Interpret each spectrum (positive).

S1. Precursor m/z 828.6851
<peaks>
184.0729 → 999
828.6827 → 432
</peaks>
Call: Ion C48H95NO7P+, likely [M+H]+ of C48H94NO7P; structure open. Confidence 0.85.
Peak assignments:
- 828.6827 = C48H95NO7P+ (precursor)
- 184.0729 = C5H15NO4P+

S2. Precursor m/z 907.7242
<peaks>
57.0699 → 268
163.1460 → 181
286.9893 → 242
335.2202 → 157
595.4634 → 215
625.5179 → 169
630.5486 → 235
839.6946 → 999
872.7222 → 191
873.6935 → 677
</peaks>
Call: By mass alone: 57.0699 C4H9+. Formula: undetermined. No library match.

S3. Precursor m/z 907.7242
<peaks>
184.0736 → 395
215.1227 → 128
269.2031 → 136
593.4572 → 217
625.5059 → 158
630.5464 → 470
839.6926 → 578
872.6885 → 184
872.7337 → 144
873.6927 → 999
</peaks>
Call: Formula: undetermined. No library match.

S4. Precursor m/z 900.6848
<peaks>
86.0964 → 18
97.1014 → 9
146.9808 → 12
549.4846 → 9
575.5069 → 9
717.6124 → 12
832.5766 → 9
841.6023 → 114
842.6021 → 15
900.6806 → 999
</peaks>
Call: By mass alone: 97.1014 C7H13+, 86.0964 C5H12N+. Commonly read as 86.0964 (leucine or isoleucine immonium), though other structures fit. Formula: undetermined. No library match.

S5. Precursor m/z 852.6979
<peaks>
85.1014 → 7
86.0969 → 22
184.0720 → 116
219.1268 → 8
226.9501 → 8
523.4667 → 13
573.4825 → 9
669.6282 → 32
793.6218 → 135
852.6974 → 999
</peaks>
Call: Precursor loses C3H9N to 793.6218. By mass alone: 86.0969 C5H12N+, 85.1014 C6H13+. Formula: undetermined. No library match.

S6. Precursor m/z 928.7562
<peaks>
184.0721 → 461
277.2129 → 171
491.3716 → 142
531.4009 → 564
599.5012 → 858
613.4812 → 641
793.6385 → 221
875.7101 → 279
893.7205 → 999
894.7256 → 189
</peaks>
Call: Formula: undetermined. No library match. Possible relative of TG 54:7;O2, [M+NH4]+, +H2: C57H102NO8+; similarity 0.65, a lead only.

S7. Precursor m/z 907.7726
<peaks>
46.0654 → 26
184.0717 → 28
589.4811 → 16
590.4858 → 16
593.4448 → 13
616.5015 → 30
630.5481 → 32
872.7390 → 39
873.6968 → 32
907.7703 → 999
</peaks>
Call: By mass alone: 46.0654 C2H8N+. Formula: undetermined. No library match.

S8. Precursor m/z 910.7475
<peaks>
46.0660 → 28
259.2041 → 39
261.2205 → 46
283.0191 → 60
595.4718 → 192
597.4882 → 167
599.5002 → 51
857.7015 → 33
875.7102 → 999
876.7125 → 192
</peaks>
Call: Best ion formula, uncertain: C57H100NO7+.
Peak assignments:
- 875.7102 = C57H95O6+ (H2O + NH3 lost)
- 599.5002 = C39H67O4+
- 597.4882 = C39H65O4+
- 595.4718 = C39H63O4+
- 261.2205 = C18H29O+

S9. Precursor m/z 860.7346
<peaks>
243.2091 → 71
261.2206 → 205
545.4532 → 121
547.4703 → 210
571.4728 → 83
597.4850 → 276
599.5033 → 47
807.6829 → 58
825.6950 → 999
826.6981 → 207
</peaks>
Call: Best ion formula, uncertain: C53H98NO7+.
Peak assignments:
- 825.6950 = C53H93O6+ (H2O + NH3 lost)
- 807.6829 = C53H91O5+ (2 H2O + NH3 lost)
- 599.5033 = C39H67O4+
- 571.4728 = C37H63O4+
- 547.4703 = C35H63O4+
- 545.4532 = C35H61O4+
- 261.2206 = C18H29O+
- 243.2091 = C18H27+

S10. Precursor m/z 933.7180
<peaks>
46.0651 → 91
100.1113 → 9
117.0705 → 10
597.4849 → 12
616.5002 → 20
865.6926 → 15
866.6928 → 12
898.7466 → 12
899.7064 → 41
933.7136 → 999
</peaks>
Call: By mass alone: 100.1113 C6H14N+, 46.0651 C2H8N+. Formula: undetermined. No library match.

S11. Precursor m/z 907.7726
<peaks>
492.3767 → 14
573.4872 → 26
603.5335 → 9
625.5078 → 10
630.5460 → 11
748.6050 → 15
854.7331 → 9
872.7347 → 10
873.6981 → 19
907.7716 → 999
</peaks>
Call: Best ion formula, uncertain: C57H104NaO6+.

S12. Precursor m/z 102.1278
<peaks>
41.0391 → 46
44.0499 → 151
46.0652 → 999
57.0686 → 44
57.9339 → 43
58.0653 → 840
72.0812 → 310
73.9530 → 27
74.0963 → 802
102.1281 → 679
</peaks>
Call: [M+H]+ of C6H15N, probably Triethylamine, CCN(CC)CC. Likely class: Organonitrogen compounds. Confidence 0.80.
Ranked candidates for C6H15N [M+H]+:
- Triethylamine, CCN(CC)CC, p=0.80
- other, p=0.20
Peak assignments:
- 102.1281 = C6H16N+ (precursor)
- 74.0963 = C4H12N+ (C2H4 lost)
- 72.0812 = C4H10N+ (C2H6 lost)
- 58.0653 = C3H8N+ (C3H8 lost)
- 46.0652 = C2H8N+ (C4H8 lost)
- 44.0499 = C2H6N+ (C4H10 lost)
- 41.0391 = C3H5+ (C3H11N lost)

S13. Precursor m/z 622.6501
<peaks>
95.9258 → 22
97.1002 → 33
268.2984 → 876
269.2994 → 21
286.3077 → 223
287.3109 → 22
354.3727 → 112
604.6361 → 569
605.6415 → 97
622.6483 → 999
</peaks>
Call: Ranked ion formulas (unconfirmed): C41H84NO2+ (45% of fragment height). If right, neutral C41H83NO2, [M+H]+. Under C41H84NO2+: assigned ions: 604.6361 C41H82NO+, 354.3727 C23H48NO+, 268.2984 C18H38N+. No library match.

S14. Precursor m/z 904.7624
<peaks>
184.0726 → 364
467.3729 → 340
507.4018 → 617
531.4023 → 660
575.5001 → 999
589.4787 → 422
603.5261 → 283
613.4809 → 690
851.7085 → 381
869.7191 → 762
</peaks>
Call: Formula: undetermined. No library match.

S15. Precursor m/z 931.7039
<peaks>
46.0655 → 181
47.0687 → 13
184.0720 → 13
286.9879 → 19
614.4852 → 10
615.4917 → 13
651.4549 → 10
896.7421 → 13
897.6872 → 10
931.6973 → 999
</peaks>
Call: By mass alone: 46.0655 C2H8N+. Formula: undetermined. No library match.

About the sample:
Organism: Homo sapiens
Instrument: 6545 Q-TOF LC/MS
Data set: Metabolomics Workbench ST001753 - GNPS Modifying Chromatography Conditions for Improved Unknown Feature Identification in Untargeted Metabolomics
